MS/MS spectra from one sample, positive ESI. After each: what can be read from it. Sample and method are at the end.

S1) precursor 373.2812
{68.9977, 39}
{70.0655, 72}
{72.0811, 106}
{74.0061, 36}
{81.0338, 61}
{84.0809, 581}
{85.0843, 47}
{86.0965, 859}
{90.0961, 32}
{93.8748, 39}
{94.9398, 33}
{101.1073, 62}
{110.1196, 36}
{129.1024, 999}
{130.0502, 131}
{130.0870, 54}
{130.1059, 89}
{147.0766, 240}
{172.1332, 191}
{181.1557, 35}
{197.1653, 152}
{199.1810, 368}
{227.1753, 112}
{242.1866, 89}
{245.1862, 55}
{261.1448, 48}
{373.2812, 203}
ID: Likely formula C18H36N4O4 ([M+H]+, ion C18H37N4O4+). tR 71 s.
Annotated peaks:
373.2812 = C18H37N4O4+ (precursor)
245.1862 = C12H25N2O3+
242.1866 = C12H24N3O2+
227.1753 = C12H23N2O2+
199.1810 = C11H23N2O+
197.1653 = C11H21N2O+
172.1332 = C9H18NO2+
147.0766 = C5H11N2O3+
130.0870 = C6H12NO2+
130.0502 = C5H8NO3+
129.1024 = C6H13N2O+
101.1073 = C5H13N2+
86.0965 = C5H12N+
84.0809 = C5H10N+
81.0338 = C5H5O+
72.0811 = C4H10N+
70.0655 = C4H8N+
Structure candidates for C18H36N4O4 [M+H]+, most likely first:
Lys-Leu-Leu, CC(C)CC(NC(=O)C(CC(C)C)NC(=O)C(N)CCCCN)C(=O)O (0.08)
Lys-Leu-Ile, CCC(C)C(NC(=O)C(CC(C)C)NC(=O)C(N)CCCCN)C(=O)O (0.04)
Lys-Ile-Leu, CCC(C)C(NC(=O)C(N)CCCCN)C(=O)NC(CC(C)C)C(=O)O (0.04)
Lys-Ile-Ile, CCC(C)C(NC(=O)C(NC(=O)C(N)CCCCN)C(C)CC)C(=O)O (0.04)
other (0.80)

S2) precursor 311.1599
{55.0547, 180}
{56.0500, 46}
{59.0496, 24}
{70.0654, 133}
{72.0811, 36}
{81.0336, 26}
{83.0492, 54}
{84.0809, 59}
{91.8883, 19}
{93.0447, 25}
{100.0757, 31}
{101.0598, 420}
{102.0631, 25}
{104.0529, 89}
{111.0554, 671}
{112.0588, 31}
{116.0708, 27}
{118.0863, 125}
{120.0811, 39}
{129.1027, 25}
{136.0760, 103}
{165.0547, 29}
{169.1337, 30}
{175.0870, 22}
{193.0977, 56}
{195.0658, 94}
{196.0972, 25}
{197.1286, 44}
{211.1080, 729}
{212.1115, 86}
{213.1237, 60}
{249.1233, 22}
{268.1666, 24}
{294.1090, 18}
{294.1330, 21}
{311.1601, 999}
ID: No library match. Candidate ion formulas, none certain: C15H23N2O5+ (score 0.89, explains 89%). The first would be C15H22N2O5 as [M+H]+. Under C15H23N2O5+: peaks explained: 213.1237 C10H17N2O3+, 211.1080 C10H15N2O3+, 197.1286 C10H17N2O2+, 195.0658 C10H11O4+, 193.0977 C10H13N2O2+, 169.1337 C9H17N2O+, 136.0760 C8H10NO+, 120.0811 C8H10N+, 118.0863 C5H12NO2+, 111.0554 C5H7N2O+, 101.0598 C5H9O2+, 100.0757 C5H10NO+, 84.0809 C5H10N+, 83.0492 C5H7O+, 72.0811 C4H10N+, 70.0654 C4H8N+, 56.0500 C3H6N+, 55.0547 C4H7+. tR 61 s.

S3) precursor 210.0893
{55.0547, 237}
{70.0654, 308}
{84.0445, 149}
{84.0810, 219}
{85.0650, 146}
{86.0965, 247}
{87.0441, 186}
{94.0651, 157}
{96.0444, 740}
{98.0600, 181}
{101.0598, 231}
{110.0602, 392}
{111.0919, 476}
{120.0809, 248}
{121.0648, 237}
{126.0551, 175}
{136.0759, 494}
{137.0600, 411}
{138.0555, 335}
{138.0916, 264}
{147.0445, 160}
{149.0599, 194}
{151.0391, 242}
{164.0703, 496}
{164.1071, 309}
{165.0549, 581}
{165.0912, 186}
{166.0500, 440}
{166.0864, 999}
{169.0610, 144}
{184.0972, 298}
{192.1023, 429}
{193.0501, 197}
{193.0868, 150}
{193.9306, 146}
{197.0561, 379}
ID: Ion formula probably C9H17KNO2+. This ion alone may not settle the call. tR 66 s.
Annotated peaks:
138.0916 = C8H12NO+ loss of CH5KO
121.0648 = C8H9O+ loss of CH8KNO
120.0809 = C8H10N+ loss of CH7KO2
110.0602 = C6H8NO+
101.0598 = C5H9O2+
98.0600 = C5H8NO+
96.0444 = C5H6NO+
94.0651 = C6H8N+
87.0441 = C4H7O2+
86.0965 = C5H12N+
85.0650 = C5H9O+
84.0810 = C5H10N+
84.0445 = C4H6NO+
70.0654 = C4H8N+
55.0547 = C4H7+

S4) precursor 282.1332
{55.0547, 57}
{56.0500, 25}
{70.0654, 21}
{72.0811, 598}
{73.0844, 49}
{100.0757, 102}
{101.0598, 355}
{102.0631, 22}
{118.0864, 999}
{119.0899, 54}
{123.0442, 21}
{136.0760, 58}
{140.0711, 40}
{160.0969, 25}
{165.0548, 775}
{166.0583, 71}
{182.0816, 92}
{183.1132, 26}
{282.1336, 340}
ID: Ion formula probably C14H20NO5+. tR 72 s.
Annotated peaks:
282.1336 = C14H20NO5+ (precursor)
182.0816 = C9H12NO3+
165.0548 = C9H9O3+
140.0711 = C7H10NO2+
136.0760 = C8H10NO+
118.0864 = C5H12NO2+
101.0598 = C5H9O2+
100.0757 = C5H10NO+
72.0811 = C4H10N+
55.0547 = C4H7+

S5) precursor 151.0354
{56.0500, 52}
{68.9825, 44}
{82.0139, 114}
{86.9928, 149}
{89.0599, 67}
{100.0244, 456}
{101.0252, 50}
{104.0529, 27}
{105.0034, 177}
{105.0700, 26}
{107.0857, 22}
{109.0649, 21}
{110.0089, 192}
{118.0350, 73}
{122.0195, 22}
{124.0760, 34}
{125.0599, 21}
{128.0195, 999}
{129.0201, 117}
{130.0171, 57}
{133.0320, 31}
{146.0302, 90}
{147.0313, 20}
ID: Likely magnesium adduct ion: MgC5H7N2O2+. tR 72 s.

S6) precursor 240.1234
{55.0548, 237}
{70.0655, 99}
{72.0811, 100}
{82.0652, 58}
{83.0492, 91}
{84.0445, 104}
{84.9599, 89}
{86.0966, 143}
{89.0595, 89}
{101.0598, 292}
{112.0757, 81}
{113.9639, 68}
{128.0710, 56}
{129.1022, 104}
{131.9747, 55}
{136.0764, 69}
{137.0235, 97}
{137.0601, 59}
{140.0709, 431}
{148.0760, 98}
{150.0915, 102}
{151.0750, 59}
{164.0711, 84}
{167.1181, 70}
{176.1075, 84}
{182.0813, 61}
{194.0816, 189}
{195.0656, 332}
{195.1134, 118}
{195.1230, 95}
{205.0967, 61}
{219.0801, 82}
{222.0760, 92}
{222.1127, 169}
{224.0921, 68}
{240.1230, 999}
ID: Ion formula probably C12H18NO4+. tR 71 s.
Annotated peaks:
240.1230 = C12H18NO4+ (precursor)
224.0921 = C11H14NO4+ loss of CH4
222.1127 = C12H16NO3+ loss of H2O
195.0656 = C10H11O4+ loss of C2H7N
194.0816 = C10H12NO3+ loss of C2H6O
182.0813 = C9H12NO3+ loss of C3H6O
176.1075 = C11H14NO+ loss of CH2O2 + H2O
164.0711 = C9H10NO2+ loss of C3H8O2
151.0750 = C9H11O2+ loss of C3H7NO2
150.0915 = C9H12NO+ loss of C3H6O3
148.0760 = C9H10NO+ loss of C3H8O3
140.0709 = C7H10NO2+
137.0601 = C8H9O2+
137.0235 = C7H5O3+
136.0764 = C8H10NO+
128.0710 = C6H10NO2+
112.0757 = C6H10NO+
101.0598 = C5H9O2+
89.0595 = C4H9O2+
86.0966 = C5H12N+
84.0445 = C4H6NO+
83.0492 = C5H7O+
82.0652 = C5H8N+
72.0811 = C4H10N+
70.0655 = C4H8N+
55.0548 = C4H7+

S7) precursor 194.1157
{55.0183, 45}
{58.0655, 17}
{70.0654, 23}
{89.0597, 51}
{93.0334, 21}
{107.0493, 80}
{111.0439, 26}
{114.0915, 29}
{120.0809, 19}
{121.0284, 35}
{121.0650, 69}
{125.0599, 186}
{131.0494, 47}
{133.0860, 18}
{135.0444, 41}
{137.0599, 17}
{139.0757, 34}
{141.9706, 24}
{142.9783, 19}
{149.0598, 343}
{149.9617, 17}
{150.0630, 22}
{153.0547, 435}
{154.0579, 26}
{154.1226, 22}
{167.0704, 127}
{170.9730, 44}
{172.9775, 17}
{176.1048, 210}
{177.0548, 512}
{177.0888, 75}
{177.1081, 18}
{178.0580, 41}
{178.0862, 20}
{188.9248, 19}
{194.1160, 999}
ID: The ion is C9H17NNaO2+. This scan alone may not settle the call. Much of the strong signal is not assigned to this ion. tR 62 s.

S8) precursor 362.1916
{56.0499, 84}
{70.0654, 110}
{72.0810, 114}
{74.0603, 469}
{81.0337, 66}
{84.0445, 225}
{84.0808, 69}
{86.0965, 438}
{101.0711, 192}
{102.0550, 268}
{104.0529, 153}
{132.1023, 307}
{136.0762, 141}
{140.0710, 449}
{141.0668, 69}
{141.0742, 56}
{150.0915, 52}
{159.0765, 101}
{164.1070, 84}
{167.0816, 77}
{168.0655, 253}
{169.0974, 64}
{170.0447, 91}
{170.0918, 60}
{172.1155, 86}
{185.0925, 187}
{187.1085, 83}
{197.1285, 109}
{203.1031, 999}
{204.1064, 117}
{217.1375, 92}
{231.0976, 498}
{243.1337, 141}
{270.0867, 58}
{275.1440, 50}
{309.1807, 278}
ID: Tentatively Thr-Glu-Ile, CCC(C)C(NC(=O)C(CCC(=O)O)NC(=O)C(N)C(C)O)C(=O)O or a related isomer (C15H27N3O7, [M+H]+). tR 70 s.
Annotated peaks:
243.1337 = C11H19N2O4+
231.0976 = C9H15N2O5+
203.1031 = C8H15N2O4+
197.1285 = C10H17N2O2+
187.1085 = C8H15N2O3+
185.0925 = C8H13N2O3+
170.0918 = C7H12N3O2+
170.0447 = C7H8NO4+
169.0974 = C8H13N2O2+
168.0655 = C8H10NO3+
167.0816 = C8H11N2O2+
164.1070 = C10H14NO+
159.0765 = C6H11N2O3+
150.0915 = C9H12NO+
141.0668 = C6H9N2O2+
140.0710 = C7H10NO2+
136.0762 = C8H10NO+
132.1023 = C6H14NO2+
102.0550 = C4H8NO2+
101.0711 = C4H9N2O+
86.0965 = C5H12N+
84.0808 = C5H10N+
84.0445 = C4H6NO+
81.0337 = C5H5O+
74.0603 = C3H8NO+
72.0810 = C4H10N+
70.0654 = C4H8N+
56.0499 = C3H6N+
Structure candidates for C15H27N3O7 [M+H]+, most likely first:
Thr-Glu-Leu, CC(C)CC(NC(=O)C(CCC(=O)O)NC(=O)C(N)C(C)O)C(=O)O (0.25)
Thr-Glu-Ile, CCC(C)C(NC(=O)C(CCC(=O)O)NC(=O)C(N)C(C)O)C(=O)O (0.09)
other (0.66)

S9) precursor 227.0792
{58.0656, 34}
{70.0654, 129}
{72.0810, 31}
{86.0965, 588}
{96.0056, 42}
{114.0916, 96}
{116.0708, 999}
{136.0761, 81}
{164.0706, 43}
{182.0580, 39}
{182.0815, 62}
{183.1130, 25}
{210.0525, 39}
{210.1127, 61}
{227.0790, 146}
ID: Tentatively Tryptophan, NC(Cc1c[nH]c2ccccc12)C(=O)O (C11H12N2O2, [M+Na]+). tR 60 s.
Annotated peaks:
227.0790 = C11H12N2NaO2+ (precursor)
164.0706 = C9H10NO2+ loss of C2H2NNa
136.0761 = C8H10NO+ loss of C3H2NNaO
116.0708 = C5H10NO2+
96.0056 = C2H3NNaO2+
70.0654 = C4H8N+
Structure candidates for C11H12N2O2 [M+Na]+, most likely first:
Tryptophan, NC(Cc1c[nH]c2ccccc12)C(=O)O (0.57)
other (0.43)

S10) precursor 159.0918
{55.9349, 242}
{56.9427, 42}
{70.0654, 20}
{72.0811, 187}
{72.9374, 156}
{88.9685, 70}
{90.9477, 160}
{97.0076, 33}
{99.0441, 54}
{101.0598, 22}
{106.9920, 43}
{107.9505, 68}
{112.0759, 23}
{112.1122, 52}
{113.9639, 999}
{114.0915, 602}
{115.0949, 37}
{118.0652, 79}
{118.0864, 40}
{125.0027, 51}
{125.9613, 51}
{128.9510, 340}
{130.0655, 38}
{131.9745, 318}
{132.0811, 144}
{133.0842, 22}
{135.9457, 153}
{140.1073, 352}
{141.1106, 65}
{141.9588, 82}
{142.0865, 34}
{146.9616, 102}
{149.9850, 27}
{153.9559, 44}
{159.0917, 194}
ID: Ion formula probably C10H11N2+. Much of the strong signal is not assigned to this ion. tR 60 s.

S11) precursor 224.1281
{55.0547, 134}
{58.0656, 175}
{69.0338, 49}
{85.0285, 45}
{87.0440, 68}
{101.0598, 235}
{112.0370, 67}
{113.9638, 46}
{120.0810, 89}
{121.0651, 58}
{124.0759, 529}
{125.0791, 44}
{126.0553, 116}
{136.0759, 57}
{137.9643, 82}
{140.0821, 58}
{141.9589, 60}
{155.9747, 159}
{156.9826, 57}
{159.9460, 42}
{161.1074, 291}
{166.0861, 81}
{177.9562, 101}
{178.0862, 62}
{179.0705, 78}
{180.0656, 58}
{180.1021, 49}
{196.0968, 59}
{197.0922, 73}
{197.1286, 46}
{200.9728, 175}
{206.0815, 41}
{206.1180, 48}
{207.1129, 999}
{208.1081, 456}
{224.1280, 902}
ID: The ion is C12H18NO3+. tR 63 s.

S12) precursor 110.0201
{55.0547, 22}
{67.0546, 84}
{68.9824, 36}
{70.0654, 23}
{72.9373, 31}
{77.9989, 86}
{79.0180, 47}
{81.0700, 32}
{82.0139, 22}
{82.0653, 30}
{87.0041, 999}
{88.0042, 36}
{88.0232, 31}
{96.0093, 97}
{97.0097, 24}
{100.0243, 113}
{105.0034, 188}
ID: Likely magnesium adduct ion: MgC2H4N3O+. tR 64 s.

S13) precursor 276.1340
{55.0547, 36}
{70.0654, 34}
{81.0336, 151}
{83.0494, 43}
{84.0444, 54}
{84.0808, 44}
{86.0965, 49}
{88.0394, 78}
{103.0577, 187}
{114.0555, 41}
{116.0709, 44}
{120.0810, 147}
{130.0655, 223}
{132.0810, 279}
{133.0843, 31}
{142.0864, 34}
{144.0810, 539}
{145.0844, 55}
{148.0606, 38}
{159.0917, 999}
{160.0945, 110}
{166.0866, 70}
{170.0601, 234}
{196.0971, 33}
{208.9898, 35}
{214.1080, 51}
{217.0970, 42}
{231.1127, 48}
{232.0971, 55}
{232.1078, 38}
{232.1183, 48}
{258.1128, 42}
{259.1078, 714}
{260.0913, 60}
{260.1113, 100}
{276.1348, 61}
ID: [M+H]+ of C14H17N3O3; probably tryptophylalanine, CC(NC(=O)C(N)Cc1c[nH]c2ccccc12)C(=O)O or a near isomer. Likely class: Carboxylic acids and derivatives. tR 68 s.
Annotated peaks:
276.1348 = C14H18N3O3+ (precursor)
259.1078 = C14H15N2O3+ loss of NH3
232.0971 = C13H14NO3+ loss of CH4N2
231.1127 = C13H15N2O2+ loss of CH3NO
217.0970 = C12H13N2O2+ loss of C2H5NO
170.0601 = C11H8NO+
166.0866 = C9H12NO2+
159.0917 = C10H11N2+
144.0810 = C10H10N+
132.0810 = C9H10N+
130.0655 = C9H8N+
120.0810 = C8H10N+
116.0709 = C5H10NO2+
114.0555 = C5H8NO2+
88.0394 = C3H6NO2+
86.0965 = C5H12N+
84.0808 = C5H10N+
84.0444 = C4H6NO+
83.0494 = C5H7O+
81.0336 = C5H5O+
Structure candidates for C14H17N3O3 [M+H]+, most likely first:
tryptophylalanine, CC(NC(=O)C(N)Cc1c[nH]c2ccccc12)C(=O)O (0.73)
other (0.27)

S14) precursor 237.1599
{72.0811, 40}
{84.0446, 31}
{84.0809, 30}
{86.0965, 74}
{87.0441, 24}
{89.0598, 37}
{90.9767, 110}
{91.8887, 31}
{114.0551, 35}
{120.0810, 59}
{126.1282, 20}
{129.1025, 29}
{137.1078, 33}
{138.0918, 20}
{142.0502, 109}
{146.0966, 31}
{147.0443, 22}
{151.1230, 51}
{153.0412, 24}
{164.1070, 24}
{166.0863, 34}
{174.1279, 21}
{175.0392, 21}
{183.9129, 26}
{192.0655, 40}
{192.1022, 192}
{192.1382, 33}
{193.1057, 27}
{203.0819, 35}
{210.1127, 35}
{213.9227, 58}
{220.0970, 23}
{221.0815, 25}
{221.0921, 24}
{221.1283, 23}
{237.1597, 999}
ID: Ion formula probably C13H21N2O2+. This scan alone may not settle the call. tR 73 s.
Annotated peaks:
237.1597 = C13H21N2O2+ (precursor)
221.1283 = C12H17N2O2+ loss of CH4
192.1382 = C12H18NO+ loss of CH3NO
192.1022 = C11H14NO2+ loss of C2H7N
174.1279 = C12H16N+ loss of CH5NO2
166.0863 = C9H12NO2+ loss of C4H9N
164.1070 = C10H14NO+ loss of C3H7NO
151.1230 = C9H15N2+ loss of C4H6O2
146.0966 = C10H12N+ loss of C3H9NO2
138.0918 = C8H12NO+ loss of C5H9NO
137.1078 = C8H13N2+
129.1025 = C6H13N2O+
126.1282 = C8H16N+
120.0810 = C8H10N+
114.0551 = C5H8NO2+
87.0441 = C4H7O2+
86.0965 = C5H12N+
84.0809 = C5H10N+
84.0446 = C4H6NO+
72.0811 = C4H10N+

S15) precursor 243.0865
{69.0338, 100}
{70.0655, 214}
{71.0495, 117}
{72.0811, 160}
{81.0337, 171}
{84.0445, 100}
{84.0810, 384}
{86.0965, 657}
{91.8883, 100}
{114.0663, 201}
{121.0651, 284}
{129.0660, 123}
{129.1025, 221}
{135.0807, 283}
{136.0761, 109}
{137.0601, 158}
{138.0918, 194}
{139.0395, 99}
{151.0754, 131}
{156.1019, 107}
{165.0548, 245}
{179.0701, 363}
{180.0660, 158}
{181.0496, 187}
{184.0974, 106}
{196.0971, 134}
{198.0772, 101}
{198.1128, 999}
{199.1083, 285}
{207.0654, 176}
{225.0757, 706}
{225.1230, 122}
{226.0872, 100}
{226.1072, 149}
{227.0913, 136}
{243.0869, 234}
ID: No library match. Formula: undetermined. Neutral losses: H2O to 225.0757, 2 H2O to 207.0654, CH2O2 + H2O to 179.0701, C6H10O5 to 81.0337. Small ions: 139.0395 C7H7O3+, 138.0918 C8H12NO+, 137.0601 C8H9O2+, 136.0761 C8H10NO+, 135.0807 C9H11O+, 121.0651 C8H9O+, 114.0663 C4H8N3O+, 84.0810 C5H10N+, 84.0445 C4H6NO+, 81.0337 C5H5O+, 72.0811 C4H10N+, 71.0495 C4H7O+, 70.0655 C4H8N+, 69.0338 C4H5O+. tR 68 s.

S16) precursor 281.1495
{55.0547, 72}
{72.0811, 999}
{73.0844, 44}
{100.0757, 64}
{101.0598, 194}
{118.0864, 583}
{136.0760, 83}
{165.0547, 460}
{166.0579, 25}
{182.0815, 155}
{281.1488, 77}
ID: [M+H]+ of C14H20N2O4; probably Val-Tyr, CC(C)C(N)C(=O)NC(Cc1ccc(O)cc1)C(=O)O or a near isomer. Likely class: Carboxylic acids and derivatives. tR 71 s.
Annotated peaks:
281.1488 = C14H21N2O4+ (precursor)
182.0815 = C9H12NO3+ loss of C5H9NO
165.0547 = C9H9O3+
136.0760 = C8H10NO+
118.0864 = C5H12NO2+
101.0598 = C5H9O2+
100.0757 = C5H10NO+
72.0811 = C4H10N+
55.0547 = C4H7+
Structure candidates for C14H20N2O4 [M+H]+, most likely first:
Val-Tyr, CC(C)C(N)C(=O)NC(Cc1ccc(O)cc1)C(=O)O (0.80)
other (0.20)
